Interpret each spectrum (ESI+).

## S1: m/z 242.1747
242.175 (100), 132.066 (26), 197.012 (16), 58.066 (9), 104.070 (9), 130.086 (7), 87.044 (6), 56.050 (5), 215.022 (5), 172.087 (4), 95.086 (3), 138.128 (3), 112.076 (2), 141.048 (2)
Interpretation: Ion formula probably C13H24NO3+. A better scan would help confirm this. RT = 2.3 min.
Peak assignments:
  56.050: C3H6N+
  58.066: C3H8N+
  87.044: C4H7O2+
  95.086: C7H11+
  104.070: C4H10NO2+
  112.076: C6H10NO+
  130.086: C6H12NO2+
  132.066: C5H10NO3+
  138.128: C9H16N+
  242.175: C13H24NO3+ (precursor)

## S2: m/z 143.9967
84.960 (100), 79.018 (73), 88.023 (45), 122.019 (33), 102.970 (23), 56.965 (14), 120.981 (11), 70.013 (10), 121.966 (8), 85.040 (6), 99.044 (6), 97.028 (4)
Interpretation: By mass alone: 79.018 C5H3O+. RT = 2.3 min

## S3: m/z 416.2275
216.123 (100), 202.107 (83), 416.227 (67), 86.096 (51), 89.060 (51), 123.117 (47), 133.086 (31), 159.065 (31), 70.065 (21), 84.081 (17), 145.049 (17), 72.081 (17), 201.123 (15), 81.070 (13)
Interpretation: C20H34NO8+; most likely C20H33NO8 as [M+H]+. No structure assigned. A better scan would help confirm this. RT = 1.9 min.
Peak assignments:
  70.065: C4H8N+
  72.081: C4H10N+
  81.070: C6H9+
  84.081: C5H10N+
  86.096: C5H12N+
  89.060: C4H9O2+
  123.117: C9H15+
  133.086: C6H13O3+
  145.049: C6H9O4+
  159.065: C7H11O4+
  202.107: C9H16NO4+
  216.123: C10H18NO4+
  416.227: C20H34NO8+ (precursor)

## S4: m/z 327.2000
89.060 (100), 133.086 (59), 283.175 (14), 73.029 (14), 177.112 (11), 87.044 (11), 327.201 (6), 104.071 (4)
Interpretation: Likely heptaethylene glycol, OCCOCCOCCOCCOCCOCCOCCO (C14H30O8, [M+H]+). Class: Organooxygen compounds. RT = 2.3 min.
Peak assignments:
  73.029: C3H5O2+
  87.044: C4H7O2+
  89.060: C4H9O2+
  133.086: C6H13O3+
  177.112: C8H17O4+
  283.175: C12H27O7+ loss of C2H4O
  327.201: C14H31O8+ (precursor)
Chance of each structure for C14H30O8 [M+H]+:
  heptaethylene glycol, OCCOCCOCCOCCOCCOCCOCCO, p=74%
  something else, p=26%

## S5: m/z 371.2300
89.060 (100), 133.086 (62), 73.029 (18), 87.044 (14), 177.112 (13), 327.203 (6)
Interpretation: By mass alone: 133.086 C6H13O3+, 89.060 C4H9O2+, 87.044 C4H7O2+, 73.029 C3H5O2+. RT = 2.4 min

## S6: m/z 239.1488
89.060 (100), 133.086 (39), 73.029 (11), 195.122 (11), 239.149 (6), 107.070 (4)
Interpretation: Likely pentaethylene glycol, OCCOCCOCCOCCOCCO (C10H22O6, [M+H]+). Class: Organooxygen compounds. RT = 2.0 min.
Peak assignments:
  73.029: C3H5O2+
  89.060: C4H9O2+
  107.070: C4H11O3+
  133.086: C6H13O3+
  195.122: C8H19O5+ loss of C2H4O
  239.149: C10H23O6+ (precursor)
Chance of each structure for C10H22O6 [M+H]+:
  pentaethylene glycol, OCCOCCOCCOCCOCCO, p=88%
  something else, p=12%

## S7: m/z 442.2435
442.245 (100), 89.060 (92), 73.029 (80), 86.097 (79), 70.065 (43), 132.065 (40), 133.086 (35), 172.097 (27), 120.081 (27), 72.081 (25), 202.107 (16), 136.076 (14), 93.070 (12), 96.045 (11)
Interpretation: Formula candidates: C22H36NO8+ (97% of fragment height). Assuming C22H36NO8+: peaks explained: 202.107 C9H16NO4+, 172.097 C8H14NO3+, 136.076 C8H10NO+, 133.086 C6H13O3+, 132.065 C5H10NO3+, 120.081 C8H10N+, 96.045 C5H6NO+, 93.070 C7H9+, 89.060 C4H9O2+, 86.097 C5H12N+, 73.029 C3H5O2+, 72.081 C4H10N+, 70.065 C4H8N+. RT = 2.3 min

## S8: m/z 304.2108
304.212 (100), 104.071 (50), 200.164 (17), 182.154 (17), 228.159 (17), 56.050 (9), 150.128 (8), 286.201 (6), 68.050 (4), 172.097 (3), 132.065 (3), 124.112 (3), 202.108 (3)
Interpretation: C15H30NO5+; most likely C15H29NO5 as [M+H]+. No structure assigned. A better scan would help confirm this. RT = 2.3 min.
Peak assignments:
  56.050: C3H6N+
  68.050: C4H6N+
  104.071: C4H10NO2+
  124.112: C8H14N+
  132.065: C5H10NO3+
  150.128: C10H16N+
  172.097: C8H14NO3+
  182.154: C11H20NO+
  200.164: C11H22NO2+
  202.108: C9H16NO4+
  228.159: C12H22NO3+ loss of C3H8O2
  286.201: C15H28NO4+ loss of H2O
  304.212: C15H30NO5+ (precursor)

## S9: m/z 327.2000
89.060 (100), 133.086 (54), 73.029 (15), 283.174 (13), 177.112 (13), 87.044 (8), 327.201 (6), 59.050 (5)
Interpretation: Likely heptaethylene glycol, OCCOCCOCCOCCOCCOCCOCCO (C14H30O8, [M+H]+). Class: Organooxygen compounds. RT = 2.5 min.
Peak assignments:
  59.050: C3H7O+
  73.029: C3H5O2+
  87.044: C4H7O2+
  89.060: C4H9O2+
  133.086: C6H13O3+
  177.112: C8H17O4+
  283.174: C12H27O7+ loss of C2H4O
  327.201: C14H31O8+ (precursor)
Chance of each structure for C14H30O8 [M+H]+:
  heptaethylene glycol, OCCOCCOCCOCCOCCOCCOCCO, p=73%
  something else, p=27%

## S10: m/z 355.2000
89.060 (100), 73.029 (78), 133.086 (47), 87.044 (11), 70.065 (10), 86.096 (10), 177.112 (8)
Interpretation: By mass alone: 133.086 C6H13O3+, 89.060 C4H9O2+, 87.044 C4H7O2+, 86.096 C5H12N+, 73.029 C3H5O2+, 70.065 C4H8N+. RT = 2.2 min

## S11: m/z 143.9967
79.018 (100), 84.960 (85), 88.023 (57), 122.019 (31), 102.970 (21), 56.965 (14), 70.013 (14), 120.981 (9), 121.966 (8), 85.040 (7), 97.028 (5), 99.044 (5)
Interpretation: By mass alone: 79.018 C5H3O+. RT = 2.5 min

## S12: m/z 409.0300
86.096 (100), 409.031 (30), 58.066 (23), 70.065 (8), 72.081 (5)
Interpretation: Formula candidates: C11H15N4O9P2+ (89% of fragment height); C20H13N2O4S2+ (83% of fragment height). The first would be C11H14N4O9P2 as [M+H]+. Assuming C11H15N4O9P2+: assigned ions: 86.096 C5H12N+, 72.081 C4H10N+, 70.065 C4H8N+, 58.066 C3H8N+. RT = 2.0 min

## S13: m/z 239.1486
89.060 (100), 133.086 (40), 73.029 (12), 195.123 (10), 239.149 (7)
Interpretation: Likely pentaethylene glycol, OCCOCCOCCOCCOCCO (C10H22O6, [M+H]+). Class: Organooxygen compounds. RT = 2.4 min.
Peak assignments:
  73.029: C3H5O2+
  89.060: C4H9O2+
  133.086: C6H13O3+
  195.123: C8H19O5+ loss of C2H4O
  239.149: C10H23O6+ (precursor)
Chance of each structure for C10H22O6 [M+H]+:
  pentaethylene glycol, OCCOCCOCCOCCOCCO, p=88%
  something else, p=12%

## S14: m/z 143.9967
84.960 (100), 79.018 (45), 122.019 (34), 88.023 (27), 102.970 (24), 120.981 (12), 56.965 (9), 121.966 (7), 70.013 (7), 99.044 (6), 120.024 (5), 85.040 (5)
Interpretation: By mass alone: 79.018 C5H3O+. RT = 2.1 min

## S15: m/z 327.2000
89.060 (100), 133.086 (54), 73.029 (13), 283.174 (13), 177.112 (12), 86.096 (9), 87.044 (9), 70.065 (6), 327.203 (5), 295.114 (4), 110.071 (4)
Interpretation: Likely heptaethylene glycol, OCCOCCOCCOCCOCCOCCOCCO (C14H30O8, [M+H]+). Class: Organooxygen compounds. RT = 1.9 min.
Peak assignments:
  73.029: C3H5O2+
  87.044: C4H7O2+
  89.060: C4H9O2+
  133.086: C6H13O3+
  177.112: C8H17O4+
  283.174: C12H27O7+ loss of C2H4O
  327.203: C14H31O8+ (precursor)
Chance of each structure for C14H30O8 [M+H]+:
  heptaethylene glycol, OCCOCCOCCOCCOCCOCCOCCO, p=73%
  something else, p=27%

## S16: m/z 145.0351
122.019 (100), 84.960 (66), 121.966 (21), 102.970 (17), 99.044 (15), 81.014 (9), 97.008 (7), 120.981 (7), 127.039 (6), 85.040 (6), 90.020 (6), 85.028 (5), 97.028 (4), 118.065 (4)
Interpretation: By mass alone: 99.044 C5H7O2+, 85.028 C4H5O2+. RT = 2.4 min

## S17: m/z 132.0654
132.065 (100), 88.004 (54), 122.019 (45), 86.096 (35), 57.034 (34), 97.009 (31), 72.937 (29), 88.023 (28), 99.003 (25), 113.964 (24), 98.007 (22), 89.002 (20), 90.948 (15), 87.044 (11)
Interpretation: Ion formula probably C5H10NO3+. The call may need more than this one scan. Some main peaks are unassigned, so the spectrum may be mixed. RT = 2.0 min

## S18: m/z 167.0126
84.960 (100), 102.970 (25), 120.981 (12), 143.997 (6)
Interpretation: Likely inorganic or metal-containing ion. RT = 2.4 min

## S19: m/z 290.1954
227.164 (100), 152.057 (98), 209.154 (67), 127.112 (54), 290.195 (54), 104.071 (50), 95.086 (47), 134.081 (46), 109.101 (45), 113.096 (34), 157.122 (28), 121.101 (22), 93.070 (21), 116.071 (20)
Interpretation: Ion formula probably C14H28NO5+. RT = 2.2 min.
Peak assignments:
  93.070: C7H9+
  95.086: C7H11+
  104.071: C4H10NO2+
  109.101: C8H13+
  113.096: C7H13O+
  116.071: C5H10NO2+
  121.101: C9H13+
  127.112: C8H15O+
  134.081: C5H12NO3+
  157.122: C9H17O2+
  209.154: C13H21O2+ loss of CH7NO3
  227.164: C13H23O3+ loss of CH5NO2
  290.195: C14H28NO5+ (precursor)

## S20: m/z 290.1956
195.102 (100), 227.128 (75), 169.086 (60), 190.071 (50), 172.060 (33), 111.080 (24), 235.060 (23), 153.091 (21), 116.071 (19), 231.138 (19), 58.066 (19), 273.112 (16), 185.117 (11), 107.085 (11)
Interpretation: Ion formula probably C14H28NO5+. RT = 2.5 min.
Peak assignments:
  107.085: C8H11+
  111.080: C7H11O+
  153.091: C9H13O2+
  185.117: C10H17O3+
  190.071: C7H12NO5+
  195.102: C11H15O3+ loss of C3H13NO2
  227.128: C12H19O4+ loss of C2H9NO

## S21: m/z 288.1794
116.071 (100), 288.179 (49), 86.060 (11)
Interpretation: Ion formula probably C14H26NO5+. RT = 2.5 min.
Peak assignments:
  86.060: C4H8NO+
  116.071: C5H10NO2+
  288.179: C14H26NO5+ (precursor)

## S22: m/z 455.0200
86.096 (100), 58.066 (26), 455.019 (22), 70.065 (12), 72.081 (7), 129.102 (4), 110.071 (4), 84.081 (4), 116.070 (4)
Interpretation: By mass alone: 86.096 C5H12N+, 72.081 C4H10N+, 70.065 C4H8N+, 58.066 C3H8N+. RT = 1.9 min

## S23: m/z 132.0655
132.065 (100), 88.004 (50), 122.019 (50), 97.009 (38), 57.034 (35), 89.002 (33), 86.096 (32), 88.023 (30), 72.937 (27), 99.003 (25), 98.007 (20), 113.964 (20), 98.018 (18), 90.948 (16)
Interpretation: Ion formula probably C5H10NO3+. The call may need more than this one scan. Some main peaks are unassigned, so the spectrum may be mixed. RT = 2.2 min

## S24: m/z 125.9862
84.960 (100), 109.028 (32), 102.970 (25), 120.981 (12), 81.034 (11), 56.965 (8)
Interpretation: Probably not a sample metabolite as such: calcium adduct ion, CaC3H4NO2+. RT = 1.9 min

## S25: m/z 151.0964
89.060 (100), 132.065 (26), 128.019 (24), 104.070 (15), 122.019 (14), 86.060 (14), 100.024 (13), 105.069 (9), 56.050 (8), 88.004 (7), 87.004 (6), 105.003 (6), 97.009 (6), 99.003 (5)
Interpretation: C6H15O4+; most likely C6H14O4 as [M+H]+. No structure assigned. Some main peaks are unassigned, so the spectrum may be mixed. RT = 2.0 min

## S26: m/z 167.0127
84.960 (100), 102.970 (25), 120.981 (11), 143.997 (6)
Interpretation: Likely inorganic or metal-containing ion. RT = 2.0 min

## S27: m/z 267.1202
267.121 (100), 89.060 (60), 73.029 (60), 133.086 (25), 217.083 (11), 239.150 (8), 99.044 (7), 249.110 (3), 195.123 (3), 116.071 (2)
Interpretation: C12H20NaO5+; most likely C12H20O5 as [M+Na]+. No structure assigned. A better scan would help confirm this. RT = 2.2 min.
Peak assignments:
  73.029: C3H5O2+
  89.060: C4H9O2+
  99.044: C5H7O2+
  133.086: C6H13O3+
  195.123: C8H19O5+ loss of C4HNa
  249.110: C12H18NaO4+ loss of H2O
  267.121: C12H20NaO5+ (precursor)

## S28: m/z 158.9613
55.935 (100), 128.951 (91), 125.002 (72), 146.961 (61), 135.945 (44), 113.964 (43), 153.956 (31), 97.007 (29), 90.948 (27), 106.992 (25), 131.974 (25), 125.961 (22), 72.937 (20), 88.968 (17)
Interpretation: Likely inorganic or metal-containing ion. RT = 2.1 min

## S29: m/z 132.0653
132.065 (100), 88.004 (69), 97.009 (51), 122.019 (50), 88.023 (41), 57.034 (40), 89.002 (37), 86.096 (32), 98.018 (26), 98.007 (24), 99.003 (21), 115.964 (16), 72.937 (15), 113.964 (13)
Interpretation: Ion formula probably C5H10NO3+. The call may need more than this one scan. Some main peaks are unassigned, so the spectrum may be mixed. RT = 2.5 min

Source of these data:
Source given for the study: environmental samples
Instrument: Q Exactive
Preparation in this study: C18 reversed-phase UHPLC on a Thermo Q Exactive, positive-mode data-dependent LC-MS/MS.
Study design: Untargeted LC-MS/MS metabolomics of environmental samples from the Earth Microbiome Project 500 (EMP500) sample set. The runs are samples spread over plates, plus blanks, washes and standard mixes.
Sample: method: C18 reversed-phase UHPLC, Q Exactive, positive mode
Title: EMP 500 Metabolomics
